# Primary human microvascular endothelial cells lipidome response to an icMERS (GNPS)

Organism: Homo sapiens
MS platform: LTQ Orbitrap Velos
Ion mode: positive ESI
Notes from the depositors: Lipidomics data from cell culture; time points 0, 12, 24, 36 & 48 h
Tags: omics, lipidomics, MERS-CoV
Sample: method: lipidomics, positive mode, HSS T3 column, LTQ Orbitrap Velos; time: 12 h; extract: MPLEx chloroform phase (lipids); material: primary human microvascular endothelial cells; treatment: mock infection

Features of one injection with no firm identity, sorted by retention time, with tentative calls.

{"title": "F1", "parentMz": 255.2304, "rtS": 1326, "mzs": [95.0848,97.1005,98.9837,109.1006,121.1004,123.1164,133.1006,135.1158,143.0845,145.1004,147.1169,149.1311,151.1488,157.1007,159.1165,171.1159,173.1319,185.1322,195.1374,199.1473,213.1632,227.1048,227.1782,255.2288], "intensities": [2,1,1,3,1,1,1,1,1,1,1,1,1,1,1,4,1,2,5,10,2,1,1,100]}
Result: Fragments with one fitting formula: 123.1164 C9H15+, 109.1006 C8H13+, 97.1005 C7H13+, 95.0848 C7H11+. Formula: undetermined. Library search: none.

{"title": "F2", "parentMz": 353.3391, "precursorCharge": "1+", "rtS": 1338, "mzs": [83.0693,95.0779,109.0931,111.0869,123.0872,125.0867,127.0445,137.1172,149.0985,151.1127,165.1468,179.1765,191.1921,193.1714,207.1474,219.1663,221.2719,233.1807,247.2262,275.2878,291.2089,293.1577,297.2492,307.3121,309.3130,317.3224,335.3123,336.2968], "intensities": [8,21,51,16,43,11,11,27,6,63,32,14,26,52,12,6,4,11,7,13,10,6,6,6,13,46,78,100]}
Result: Composition C23H45O2+; not identified further. A better scan would help confirm this. Much of the strong signal is not assigned to this ion.

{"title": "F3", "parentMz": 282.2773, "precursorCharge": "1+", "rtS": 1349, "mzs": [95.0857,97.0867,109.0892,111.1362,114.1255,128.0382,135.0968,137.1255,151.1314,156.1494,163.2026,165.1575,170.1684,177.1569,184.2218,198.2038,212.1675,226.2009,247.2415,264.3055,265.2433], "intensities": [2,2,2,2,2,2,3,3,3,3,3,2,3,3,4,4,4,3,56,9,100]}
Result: Tentative composition C18H36NO+. Much of the strong signal is not assigned to this ion.

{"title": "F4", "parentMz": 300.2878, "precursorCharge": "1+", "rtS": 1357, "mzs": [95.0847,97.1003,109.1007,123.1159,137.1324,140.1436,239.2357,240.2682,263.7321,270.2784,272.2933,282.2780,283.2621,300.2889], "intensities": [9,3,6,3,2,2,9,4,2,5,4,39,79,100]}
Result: Tentatively Palmitoylethanolamide, CCCCCCCCCCCCCCCC(=O)NCCO or a related isomer (C18H37NO2, [M+H]+). Confidence 0.59.
Peak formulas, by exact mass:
- m/z 95.0847 C7H11+
- m/z 97.1003 C7H13+
- m/z 109.1007 C8H13+ (loss of C10H25NO2)
- m/z 123.1159 C9H15+ (loss of C9H23NO2)
- m/z 239.2357 C16H31O+ (loss of C2H7NO)
- m/z 240.2682 C16H34N+ (loss of C2H4O2)
- m/z 270.2784 C17H36NO+ (loss of CH2O)
- m/z 272.2933 C17H38NO+ (loss of CO)
- m/z 282.2780 C18H36NO+ (loss of H2O)
- m/z 283.2621 C18H35O2+ (loss of NH3)
- m/z 300.2889 C18H38NO2+ precursor
Structure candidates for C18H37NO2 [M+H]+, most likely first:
- Palmitoylethanolamide, CCCCCCCCCCCCCCCC(=O)NCCO, p=0.59
- 2-aminoethyl hexadecanoate, CCCCCCCCCCCCCCCC(=O)OCCN, p=0.03
- other, p=0.38

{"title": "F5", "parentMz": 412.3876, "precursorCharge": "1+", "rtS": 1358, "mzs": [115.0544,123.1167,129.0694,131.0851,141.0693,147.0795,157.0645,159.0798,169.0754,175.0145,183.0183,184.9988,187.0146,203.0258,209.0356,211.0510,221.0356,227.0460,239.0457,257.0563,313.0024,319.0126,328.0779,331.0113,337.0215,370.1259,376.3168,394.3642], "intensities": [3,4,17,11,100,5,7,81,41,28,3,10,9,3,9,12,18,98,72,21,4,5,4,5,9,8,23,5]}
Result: Fragments with one fitting formula: 141.0693 C11H9+, 131.0851 C10H11+, 129.0694 C10H9+. Formula: undetermined. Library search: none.

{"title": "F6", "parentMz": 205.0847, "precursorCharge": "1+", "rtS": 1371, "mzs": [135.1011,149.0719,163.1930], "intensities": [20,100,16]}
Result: Tentative composition C12H13O3+. A better scan would help confirm this. Much of the strong signal is not assigned to this ion.

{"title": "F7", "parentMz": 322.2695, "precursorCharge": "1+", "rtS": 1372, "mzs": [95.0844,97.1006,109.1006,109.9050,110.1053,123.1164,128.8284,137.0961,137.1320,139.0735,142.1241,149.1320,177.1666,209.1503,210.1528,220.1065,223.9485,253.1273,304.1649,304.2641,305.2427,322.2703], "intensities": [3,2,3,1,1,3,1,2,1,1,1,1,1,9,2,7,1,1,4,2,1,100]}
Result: [M+Na]+ of C18H37NO2; probably Palmitoylethanolamide, CCCCCCCCCCCCCCCC(=O)NCCO or a near isomer. Likely class: Organonitrogen compounds. This ion alone may not settle the call. Confidence 0.71.
Peak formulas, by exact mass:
- m/z 95.0844 C7H11+
- m/z 97.1006 C7H13+
- m/z 109.1006 C8H13+
- m/z 123.1164 C9H15+ (loss of C9H22NNaO2)
- m/z 137.0961 C9H13O+ (loss of C9H24NNaO)
- m/z 137.1320 C10H17+ (loss of C8H20NNaO2)
- m/z 149.1320 C11H17+ (loss of C7H20NNaO2)
- m/z 209.1503 C11H22NaO2+ (loss of C7H15N)
- m/z 305.2427 C18H34NaO2+ (loss of NH3)
- m/z 322.2703 C18H37NNaO2+ precursor

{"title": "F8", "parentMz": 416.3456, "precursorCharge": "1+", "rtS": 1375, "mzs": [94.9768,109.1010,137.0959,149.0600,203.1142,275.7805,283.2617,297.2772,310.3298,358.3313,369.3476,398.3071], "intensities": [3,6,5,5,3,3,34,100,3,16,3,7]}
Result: Ranked ion formulas (unconfirmed): C22H46N3O4+ (69% of fragment height). Top candidate: [M+H]+ of C22H45N3O4. If C22H46N3O4+: fragments: 358.3313 C21H44NO3+, 297.2772 C19H37O2+, 283.2617 C18H35O2+, 137.0959 C9H13O+, 109.1010 C8H13+. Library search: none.

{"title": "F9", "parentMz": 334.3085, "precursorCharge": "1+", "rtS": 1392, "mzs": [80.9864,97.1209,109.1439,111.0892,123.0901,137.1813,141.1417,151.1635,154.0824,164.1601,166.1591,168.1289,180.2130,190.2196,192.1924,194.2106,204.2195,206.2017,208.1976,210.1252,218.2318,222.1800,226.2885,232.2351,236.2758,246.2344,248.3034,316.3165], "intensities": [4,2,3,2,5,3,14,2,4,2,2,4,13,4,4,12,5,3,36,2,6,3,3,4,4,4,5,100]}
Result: Composition C22H40NO+; not identified further. A better scan would help confirm this. Much of the strong signal is not assigned to this ion.

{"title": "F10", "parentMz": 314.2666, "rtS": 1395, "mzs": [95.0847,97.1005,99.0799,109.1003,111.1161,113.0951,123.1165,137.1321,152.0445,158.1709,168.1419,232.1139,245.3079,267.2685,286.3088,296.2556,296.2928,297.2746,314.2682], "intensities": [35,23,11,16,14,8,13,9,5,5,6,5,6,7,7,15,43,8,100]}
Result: Composition C18H36NO3+; not identified further. Confidence 0.99.
Peak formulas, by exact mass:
- m/z 95.0847 C7H11+
- m/z 97.1005 C7H13+
- m/z 99.0799 C6H11O+
- m/z 109.1003 C8H13+
- m/z 111.1161 C8H15+
- m/z 113.0951 C7H13O+
- m/z 123.1165 C9H15+ (loss of C9H21NO3)
- m/z 137.1321 C10H17+ (loss of C8H19NO3)
- m/z 314.2682 C18H36NO3+ precursor

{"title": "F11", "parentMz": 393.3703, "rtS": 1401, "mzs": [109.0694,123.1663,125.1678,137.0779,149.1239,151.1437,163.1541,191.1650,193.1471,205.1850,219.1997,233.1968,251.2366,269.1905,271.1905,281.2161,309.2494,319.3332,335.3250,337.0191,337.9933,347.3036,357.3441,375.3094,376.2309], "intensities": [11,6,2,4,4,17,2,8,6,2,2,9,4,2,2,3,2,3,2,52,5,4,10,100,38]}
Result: Tentative composition C26H49O2+. A better scan would help confirm this. Much of the strong signal is not assigned to this ion.

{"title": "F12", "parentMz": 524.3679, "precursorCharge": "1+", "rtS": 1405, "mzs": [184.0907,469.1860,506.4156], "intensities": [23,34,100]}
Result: Composition C26H55NO7P+; not identified further. A better scan would help confirm this. Much of the strong signal is not assigned to this ion.

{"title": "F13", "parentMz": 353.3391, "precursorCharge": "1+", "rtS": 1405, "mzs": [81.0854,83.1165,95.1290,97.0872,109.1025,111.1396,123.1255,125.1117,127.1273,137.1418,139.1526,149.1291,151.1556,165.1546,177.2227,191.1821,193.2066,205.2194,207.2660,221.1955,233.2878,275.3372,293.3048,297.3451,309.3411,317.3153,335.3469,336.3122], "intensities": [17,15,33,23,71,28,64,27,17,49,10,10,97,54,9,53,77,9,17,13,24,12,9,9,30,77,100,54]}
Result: Composition C23H45O2+; not identified further. A better scan would help confirm this. Much of the strong signal is not assigned to this ion.

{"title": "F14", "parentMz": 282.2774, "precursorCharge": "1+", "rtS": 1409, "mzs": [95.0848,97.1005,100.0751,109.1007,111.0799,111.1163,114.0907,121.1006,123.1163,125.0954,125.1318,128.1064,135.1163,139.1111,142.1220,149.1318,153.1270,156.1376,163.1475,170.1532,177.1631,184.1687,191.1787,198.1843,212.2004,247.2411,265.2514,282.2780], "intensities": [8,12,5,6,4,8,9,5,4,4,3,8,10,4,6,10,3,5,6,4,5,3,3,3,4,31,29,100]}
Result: A weak lead: FA 18:1 amide, C18H35NO, [M+H]+. Confidence 0.53.
Peak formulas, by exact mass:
- m/z 95.0848 C7H11+ (loss of C11H25NO)
- m/z 97.1005 C7H13+ (loss of C11H23NO)
- m/z 100.0751 C5H10NO+ (loss of C13H26)
- m/z 109.1007 C8H13+ (loss of C10H23NO)
- m/z 111.0799 C7H11O+ (loss of C11H25N)
- m/z 111.1163 C8H15+ (loss of C10H21NO)
- m/z 114.0907 C6H12NO+ (loss of C12H24)
- m/z 121.1006 C9H13+ (loss of C9H23NO)
- m/z 123.1163 C9H15+ (loss of C9H21NO)
- m/z 125.0954 C8H13O+ (loss of C10H23N)
- m/z 125.1318 C9H17+ (loss of C9H19NO)
- m/z 128.1064 C7H14NO+ (loss of C11H22)
- m/z 135.1163 C10H15+ (loss of C8H21NO)
- m/z 139.1111 C9H15O+ (loss of C9H21N)
- m/z 142.1220 C8H16NO+ (loss of C10H20)
- m/z 149.1318 C11H17+ (loss of C7H19NO)
- m/z 153.1270 C10H17O+ (loss of C8H19N)
- m/z 156.1376 C9H18NO+ (loss of C9H18)
- m/z 170.1532 C10H20NO+ (loss of C8H16)
- m/z 184.1687 C11H22NO+ (loss of C7H14)
- m/z 198.1843 C12H24NO+ (loss of C6H12)
- m/z 212.2004 C13H26NO+ (loss of C5H10)
- m/z 247.2411 C18H31+ (loss of H2O + NH3)
- m/z 265.2514 C18H33O+ (loss of NH3)
- m/z 282.2780 C18H36NO+ precursor

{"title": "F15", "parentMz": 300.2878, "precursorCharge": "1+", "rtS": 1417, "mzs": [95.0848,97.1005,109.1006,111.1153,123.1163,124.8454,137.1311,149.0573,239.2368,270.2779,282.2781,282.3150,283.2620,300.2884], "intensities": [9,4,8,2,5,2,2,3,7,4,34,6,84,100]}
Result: Tentatively Palmitoylethanolamide, CCCCCCCCCCCCCCCC(=O)NCCO or a related isomer (C18H37NO2, [M+H]+). Confidence 0.52.
Peak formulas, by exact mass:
- m/z 95.0848 C7H11+
- m/z 97.1005 C7H13+
- m/z 109.1006 C8H13+ (loss of C10H25NO2)
- m/z 123.1163 C9H15+ (loss of C9H23NO2)
- m/z 239.2368 C16H31O+ (loss of C2H7NO)
- m/z 270.2779 C17H36NO+ (loss of CH2O)
- m/z 282.2781 C18H36NO+ (loss of H2O)
- m/z 283.2620 C18H35O2+ (loss of NH3)
- m/z 300.2884 C18H38NO2+ precursor
Structure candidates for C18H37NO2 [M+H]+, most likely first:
- Palmitoylethanolamide, CCCCCCCCCCCCCCCC(=O)NCCO, p=0.52
- 2-aminoethyl hexadecanoate, CCCCCCCCCCCCCCCC(=O)OCCN, p=0.04
- other, p=0.44

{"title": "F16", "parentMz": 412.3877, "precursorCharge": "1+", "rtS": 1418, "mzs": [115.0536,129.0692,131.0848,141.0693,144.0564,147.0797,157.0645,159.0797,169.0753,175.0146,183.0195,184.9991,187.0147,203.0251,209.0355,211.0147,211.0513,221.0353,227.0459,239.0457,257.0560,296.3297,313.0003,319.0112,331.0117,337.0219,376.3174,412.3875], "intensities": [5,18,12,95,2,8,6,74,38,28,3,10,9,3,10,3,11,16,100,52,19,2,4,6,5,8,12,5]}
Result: Fragments with one fitting formula: 141.0693 C11H9+, 131.0848 C10H11+, 129.0692 C10H9+. Formula: undetermined. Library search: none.

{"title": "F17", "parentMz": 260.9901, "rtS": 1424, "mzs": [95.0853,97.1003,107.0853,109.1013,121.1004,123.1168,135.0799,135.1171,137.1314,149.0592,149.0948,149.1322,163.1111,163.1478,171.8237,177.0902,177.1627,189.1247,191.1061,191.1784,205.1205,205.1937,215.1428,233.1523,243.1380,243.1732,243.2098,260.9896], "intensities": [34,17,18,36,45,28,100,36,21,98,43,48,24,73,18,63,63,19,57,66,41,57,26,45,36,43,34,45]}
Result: Formula: undetermined. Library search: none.

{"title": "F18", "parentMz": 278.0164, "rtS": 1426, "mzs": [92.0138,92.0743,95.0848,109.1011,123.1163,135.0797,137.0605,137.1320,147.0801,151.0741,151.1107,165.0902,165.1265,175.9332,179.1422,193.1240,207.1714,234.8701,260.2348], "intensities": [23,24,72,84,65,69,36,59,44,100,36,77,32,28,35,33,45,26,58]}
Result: Formula: undetermined. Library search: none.

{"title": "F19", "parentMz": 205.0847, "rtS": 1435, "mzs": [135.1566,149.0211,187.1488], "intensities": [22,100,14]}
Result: C12H13O3+; most likely C12H12O3 as [M+H]+. No structure assigned. Much of the strong signal is not assigned to this ion.
